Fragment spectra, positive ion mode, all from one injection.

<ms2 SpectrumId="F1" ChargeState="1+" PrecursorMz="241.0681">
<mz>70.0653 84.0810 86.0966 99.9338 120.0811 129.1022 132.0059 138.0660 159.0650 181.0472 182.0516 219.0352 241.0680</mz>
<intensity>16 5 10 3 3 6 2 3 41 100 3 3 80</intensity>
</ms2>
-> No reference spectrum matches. Formula: undetermined. Losses from the precursor: C2H4O2 to 181.0472. Fragments with one fitting formula: 70.0653 C4H8N+. Commonly read as 70.0653 (proline immonium), though other structures fit. Retention time: 1.3 min.

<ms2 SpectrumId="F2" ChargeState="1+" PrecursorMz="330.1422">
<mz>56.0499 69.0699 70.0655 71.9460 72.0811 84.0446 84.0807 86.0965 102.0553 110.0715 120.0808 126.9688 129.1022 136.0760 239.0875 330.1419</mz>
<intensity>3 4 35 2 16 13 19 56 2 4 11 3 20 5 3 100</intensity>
<label>"C3H6N+" "C5H9+" "C4H8N+" "" "C4H10N+" "C4H6NO+" "C5H10N+" "C5H12N+" "C4H8NO2+" "C5H8N3+" "" "" "" "C8H10NO+" "" "precursor"</label>
</ms2>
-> Likely formula C15H21N3O4 ([M+Na]+, ion C15H21N3NaO4+). Another ion of the same compound would help confirm this. Retention time: 1.3 min.

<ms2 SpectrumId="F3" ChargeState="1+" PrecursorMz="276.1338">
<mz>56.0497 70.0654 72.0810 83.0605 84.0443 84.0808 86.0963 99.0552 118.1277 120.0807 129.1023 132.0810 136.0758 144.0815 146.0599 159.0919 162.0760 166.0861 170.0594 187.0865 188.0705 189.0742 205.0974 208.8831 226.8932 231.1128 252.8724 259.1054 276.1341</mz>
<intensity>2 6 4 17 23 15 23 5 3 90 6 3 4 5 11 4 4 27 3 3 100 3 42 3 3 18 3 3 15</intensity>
<label>"" "C4H8N+" "C4H10N+" "C4H7N2+" "C4H6NO+" "C5H10N+" "C5H12N+" "C4H7N2O+" "" "" "" "" "" "C10H10N+" "C9H8NO+" "" "" "C9H12NO2+" "" "" "C11H10NO2+ loss of C3H8N2O" "" "C11H13N2O2+ loss of C3H5NO" "" "" "C13H15N2O2+ loss of CH3NO" "" "" "precursor"</label>
</ms2>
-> [M+H]+ of C14H17N3O3; a weak lead is Alanyl-tryptophan, CC(N)C(=O)NC(Cc1c[nH]c2ccccc12)C(=O)O or something close to it. Likely class: Carboxylic acids and derivatives. A better scan would help confirm this. Retention time: 1.3 min.
Possible structures for C14H17N3O3 [M+H]+ (probability): Alanyl-tryptophan, CC(N)C(=O)NC(Cc1c[nH]c2ccccc12)C(=O)O: 0.64; something else: 0.36

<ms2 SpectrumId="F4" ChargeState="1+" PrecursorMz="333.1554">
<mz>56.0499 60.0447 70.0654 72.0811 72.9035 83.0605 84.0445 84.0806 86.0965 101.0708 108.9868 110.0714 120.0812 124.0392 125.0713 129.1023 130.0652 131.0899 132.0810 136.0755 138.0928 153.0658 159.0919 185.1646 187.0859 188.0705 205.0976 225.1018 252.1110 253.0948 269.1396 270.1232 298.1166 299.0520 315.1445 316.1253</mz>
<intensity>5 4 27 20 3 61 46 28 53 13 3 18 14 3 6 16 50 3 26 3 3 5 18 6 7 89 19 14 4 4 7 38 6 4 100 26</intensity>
<label>"C3H6N+" "" "C4H8N+" "C4H10N+" "" "C4H7N2+" "C4H6NO+" "C5H10N+" "C5H12N+" "C4H9N2O+" "" "C5H8N3+" "" "" "C6H9N2O+" "" "C9H8N+" "" "C9H10N+" "" "" "C7H9N2O2+" "C10H11N2+" "" "C11H11N2O+" "C11H10NO2+" "C11H13N2O2+" "C14H13N2O+" "" "" "C15H17N4O+ loss of CH2O2 + H2O" "C15H16N3O2+ loss of CH5NO2" "" "" "C16H19N4O3+ loss of H2O" ""</label>
</ms2>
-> [M+H]+ of C16H20N4O4; a weak lead is Glutaminyl-tryptophan, NC(=O)CCC(N)C(=O)NC(Cc1c[nH]c2ccccc12)C(=O)O or something close to it. Likely class: Carboxylic acids and derivatives. Retention time: 1.3 min.
Possible structures for C16H20N4O4 [M+H]+ (probability): Glutaminyl-tryptophan, NC(=O)CCC(N)C(=O)NC(Cc1c[nH]c2ccccc12)C(=O)O: 0.64; NC(=O)C(N)CCC(=O)NC(Cc1c[nH]c2ccccc12)C(=O)O: 0.04; something else: 0.32

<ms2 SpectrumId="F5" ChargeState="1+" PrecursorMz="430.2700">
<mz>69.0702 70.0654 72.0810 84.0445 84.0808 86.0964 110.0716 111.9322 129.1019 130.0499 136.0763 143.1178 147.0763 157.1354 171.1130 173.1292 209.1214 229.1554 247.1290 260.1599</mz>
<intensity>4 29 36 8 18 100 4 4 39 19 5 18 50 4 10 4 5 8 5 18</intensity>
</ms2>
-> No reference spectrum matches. Candidate ion formulas, none certain: C24H36N3O4+ (score 0.60, explains 87%). The first would be C24H35N3O4 as [M+H]+. Assuming C24H36N3O4+: peaks explained: 260.1599 C11H22N3O4+, 229.1554 C11H21N2O3+, 173.1292 C8H17N2O2+, 171.1130 C8H15N2O2+, 147.0763 C5H11N2O3+, 143.1178 C7H15N2O+, 136.0763 C8H10NO+, 130.0499 C5H8NO3+, 110.0716 C5H8N3+, 86.0964 C5H12N+, 84.0808 C5H10N+, 84.0445 C4H6NO+, 72.0810 C4H10N+, 70.0654 C4H8N+. Retention time: 1.3 min.

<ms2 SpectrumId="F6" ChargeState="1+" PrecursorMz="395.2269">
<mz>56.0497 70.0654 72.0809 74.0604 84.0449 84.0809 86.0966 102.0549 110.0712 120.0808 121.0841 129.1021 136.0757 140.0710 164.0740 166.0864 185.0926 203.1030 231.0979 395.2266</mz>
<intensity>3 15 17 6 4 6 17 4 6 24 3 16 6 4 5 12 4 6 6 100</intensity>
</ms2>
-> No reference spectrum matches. Formula: undetermined. Fragments with one fitting formula: 140.0710 C7H10NO2+, 136.0757 C8H10NO+, 110.0712 C5H8N3+, 102.0549 C4H8NO2+, 86.0966 C5H12N+, 84.0809 C5H10N+, 84.0449 C4H6NO+, 74.0604 C3H8NO+, 72.0809 C4H10N+, 70.0654 C4H8N+, 56.0497 C3H6N+. Commonly read as 136.0757 (tyrosine immonium), 110.0712 (histidine immonium), 86.0966 (leucine or isoleucine immonium), though other structures fit. Retention time: 1.4 min.

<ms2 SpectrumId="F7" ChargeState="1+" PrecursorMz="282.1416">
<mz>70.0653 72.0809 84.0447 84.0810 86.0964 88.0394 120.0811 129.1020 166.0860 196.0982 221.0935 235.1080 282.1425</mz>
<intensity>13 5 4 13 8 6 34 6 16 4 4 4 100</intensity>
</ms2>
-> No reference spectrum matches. Formula: undetermined. Fragments with one fitting formula: 88.0394 C3H6NO2+, 86.0964 C5H12N+, 84.0810 C5H10N+, 84.0447 C4H6NO+, 72.0809 C4H10N+, 70.0653 C4H8N+. Commonly read as 86.0964 (leucine or isoleucine immonium), 84.0810 (lysine or pipecolate immonium), 70.0653 (proline immonium), though other structures fit. Retention time: 1.4 min.

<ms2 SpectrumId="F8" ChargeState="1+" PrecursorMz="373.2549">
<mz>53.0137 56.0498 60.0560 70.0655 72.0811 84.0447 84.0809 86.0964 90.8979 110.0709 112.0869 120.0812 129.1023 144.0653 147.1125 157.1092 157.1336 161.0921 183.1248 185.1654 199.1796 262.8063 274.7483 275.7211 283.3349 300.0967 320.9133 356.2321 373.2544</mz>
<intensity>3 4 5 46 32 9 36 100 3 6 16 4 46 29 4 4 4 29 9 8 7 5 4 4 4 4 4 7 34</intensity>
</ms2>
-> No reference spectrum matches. Candidate ion formulas, none certain: C16H33N6O4+ (score 0.59, explains 89%). The first would be C16H32N6O4 as [M+H]+. Assuming C16H33N6O4+: main product ions: 199.1796 C11H23N2O+, 185.1654 C10H21N2O+, 183.1248 C8H15N4O+, 161.0921 C6H13N2O3+, 147.1125 C6H15N2O2+, 144.0653 C6H10NO3+, 112.0869 C5H10N3+, 110.0709 C5H8N3+, 86.0964 C5H12N+, 84.0809 C5H10N+, 84.0447 C4H6NO+, 72.0811 C4H10N+, 70.0655 C4H8N+. Retention time: 1.4 min.

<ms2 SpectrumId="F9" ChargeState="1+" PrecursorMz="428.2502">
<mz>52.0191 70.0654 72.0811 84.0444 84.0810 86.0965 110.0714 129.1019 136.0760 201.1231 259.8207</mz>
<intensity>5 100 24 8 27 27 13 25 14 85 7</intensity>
<label>"C3H2N+" "C4H8N+" "C4H10N+" "C4H6NO+" "C5H10N+" "C5H12N+" "C5H8N3+" "" "C8H10NO+" "C9H17N2O3+" ""</label>
</ms2>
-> Tentative composition C19H34N5O6+. Another ion of the same compound would help confirm this. Retention time: 1.4 min.

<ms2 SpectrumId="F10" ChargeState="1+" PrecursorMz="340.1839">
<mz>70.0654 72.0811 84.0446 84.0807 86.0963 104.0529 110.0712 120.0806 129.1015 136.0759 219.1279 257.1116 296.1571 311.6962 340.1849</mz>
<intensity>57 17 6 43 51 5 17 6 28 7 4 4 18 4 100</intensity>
<label>"C4H8N+" "C4H10N+" "C4H6NO+" "C5H10N+" "C5H12N+" "" "C5H8N3+" "" "" "C8H10NO+" "" "C9H18N2NaO5+ loss of C5H9N" "C12H23N3NaO4+ loss of C2H4O" "" "precursor"</label>
</ms2>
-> Tentative composition C14H27N3NaO5+. Another ion of the same compound would help confirm this. Retention time: 1.5 min.

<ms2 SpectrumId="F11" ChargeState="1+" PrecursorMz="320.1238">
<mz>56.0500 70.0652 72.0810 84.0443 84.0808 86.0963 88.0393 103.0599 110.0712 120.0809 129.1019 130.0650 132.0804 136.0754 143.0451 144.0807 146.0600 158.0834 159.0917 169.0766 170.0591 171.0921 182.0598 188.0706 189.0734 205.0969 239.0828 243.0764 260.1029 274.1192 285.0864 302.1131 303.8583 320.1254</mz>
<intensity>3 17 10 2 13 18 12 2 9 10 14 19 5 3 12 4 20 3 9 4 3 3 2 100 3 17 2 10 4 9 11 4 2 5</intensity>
<label>"" "C4H8N+" "C4H10N+" "" "C5H10N+" "C5H12N+" "C3H6NO2+" "" "C5H8N3+" "" "" "C9H8N+" "C9H10N+" "" "C5H7N2O3+" "" "C9H8NO+" "" "C10H11N2+" "" "" "" "" "C11H10NO2+" "" "C11H13N2O2+" "" "C13H11N2O3+ loss of C2H7NO2" "C13H14N3O3+ loss of C2H4O2" "C14H16N3O3+ loss of CH2O2" "C15H13N2O4+ loss of H2O + NH3" "" "" "precursor"</label>
</ms2>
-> [M+H]+ of C15H17N3O5; probably aspartyltryptophan, NC(CC(=O)O)C(=O)NC(Cc1c[nH]c2ccccc12)C(=O)O or a near isomer. Retention time: 1.5 min.
Possible structures for C15H17N3O5 [M+H]+ (probability): aspartyltryptophan, NC(CC(=O)O)C(=O)NC(Cc1c[nH]c2ccccc12)C(=O)O: 0.72; NC(CC(=O)NC(Cc1c[nH]c2ccccc12)C(=O)O)C(=O)O: 0.03; something else: 0.25

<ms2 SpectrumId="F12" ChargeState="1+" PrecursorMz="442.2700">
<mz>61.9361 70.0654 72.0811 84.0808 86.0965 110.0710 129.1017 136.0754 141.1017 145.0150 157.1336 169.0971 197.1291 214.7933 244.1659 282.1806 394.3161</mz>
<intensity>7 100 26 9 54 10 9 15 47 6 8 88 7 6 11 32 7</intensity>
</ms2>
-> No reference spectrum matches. Candidate ion formulas, none certain: C25H36N3O4+ (score 0.75, explains 87%). The first would be C25H35N3O4 as [M+H]+. Assuming C25H36N3O4+: main product ions: 282.1806 C14H24N3O3+, 244.1659 C11H22N3O3+, 197.1291 C10H17N2O2+, 169.0971 C8H13N2O2+, 157.1336 C8H17N2O+, 141.1017 C7H13N2O+, 136.0754 C8H10NO+, 110.0710 C5H8N3+, 86.0965 C5H12N+, 84.0808 C5H10N+, 72.0811 C4H10N+, 70.0654 C4H8N+. Retention time: 1.5 min.

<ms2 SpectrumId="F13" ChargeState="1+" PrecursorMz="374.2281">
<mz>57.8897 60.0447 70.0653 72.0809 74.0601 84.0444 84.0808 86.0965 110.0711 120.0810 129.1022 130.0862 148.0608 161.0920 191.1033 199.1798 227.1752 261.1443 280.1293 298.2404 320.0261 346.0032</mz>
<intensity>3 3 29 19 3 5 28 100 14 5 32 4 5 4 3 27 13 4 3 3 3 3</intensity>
<label>"" "" "C4H8N+" "C4H10N+" "" "C4H6NO+" "C5H10N+" "C5H12N+" "C5H8N3+" "" "" "" "C5H10NO4+" "C6H13N2O3+" "" "C11H23N2O+" "C12H23N2O2+" "C11H21N2O5+" "" "" "" ""</label>
</ms2>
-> [M+H]+ of C17H31N3O6; a weak lead is Ile-Ile-Glu, CCC(C)C(N)C(=O)NC(C(=O)NC(CCC(=O)O)C(=O)O)C(C)CC or something close to it. Retention time: 1.6 min.
Possible structures for C17H31N3O6 [M+H]+ (probability): Ile-Ile-Glu, CCC(C)C(N)C(=O)NC(C(=O)NC(CCC(=O)O)C(=O)O)C(C)CC: 0.16; Leu-Leu-Glu, CC(C)CC(N)C(=O)NC(CC(C)C)C(=O)NC(CCC(=O)O)C(=O)O: 0.10; Ile-Leu-Glu, CCC(C)C(N)C(=O)NC(CC(C)C)C(=O)NC(CCC(=O)O)C(=O)O: 0.07; Leu-Ile-Glu, CCC(C)C(NC(=O)C(N)CC(C)C)C(=O)NC(CCC(=O)O)C(=O)O: 0.05; something else: 0.62

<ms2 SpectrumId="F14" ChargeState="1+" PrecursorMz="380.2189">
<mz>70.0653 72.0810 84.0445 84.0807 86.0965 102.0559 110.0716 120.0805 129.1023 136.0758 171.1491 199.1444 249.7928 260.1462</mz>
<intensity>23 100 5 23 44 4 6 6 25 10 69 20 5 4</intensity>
<label>"C4H8N+" "C4H10N+" "C4H6NO+" "C5H10N+" "C5H12N+" "C4H8NO2+" "C5H8N3+" "" "" "C8H10NO+" "C9H19N2O+" "C10H19N2O2+" "" ""</label>
</ms2>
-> [M+H]+ of C19H29N3O5; a weak lead is Val-Val-Tyr, CC(C)C(N)C(=O)NC(C(=O)NC(Cc1ccc(O)cc1)C(=O)O)C(C)C or something close to it. Likely class: Polypeptides. Retention time: 1.6 min.
Possible structures for C19H29N3O5 [M+H]+ (probability): Val-Val-Tyr, CC(C)C(N)C(=O)NC(C(=O)NC(Cc1ccc(O)cc1)C(=O)O)C(C)C: 0.70; something else: 0.30

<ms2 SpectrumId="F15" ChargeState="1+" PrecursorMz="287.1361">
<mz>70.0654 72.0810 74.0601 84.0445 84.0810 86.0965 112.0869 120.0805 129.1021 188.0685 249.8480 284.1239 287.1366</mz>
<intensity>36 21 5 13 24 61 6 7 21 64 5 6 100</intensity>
<label>"C4H8N+" "C4H10N+" "C3H8NO+" "C4H6NO+" "C5H10N+" "C5H12N+" "" "" "" "C9H11NNaO2+ loss of C5H9NO" "" "" "precursor"</label>
</ms2>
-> Likely formula C14H20N2O3 ([M+Na]+, ion C14H20N2NaO3+). Retention time: 1.6 min.
Possible structures for C14H20N2O3 [M+Na]+ (probability): Valylphenylalanine, CC(C)C(N)C(=O)NC(Cc1ccccc1)C(=O)O: 0.17; Phenylalanylvaline, CC(C)C(NC(=O)C(N)Cc1ccccc1)C(=O)O: 0.09; something else: 0.74

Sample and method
Species: Mus musculus
Acquired on: Q Exactive
Extract: methanol-water (1:1)
Method: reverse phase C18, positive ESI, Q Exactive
Material: stomach
Dataset: ABX 3D Mouse Plates 1-16
Repository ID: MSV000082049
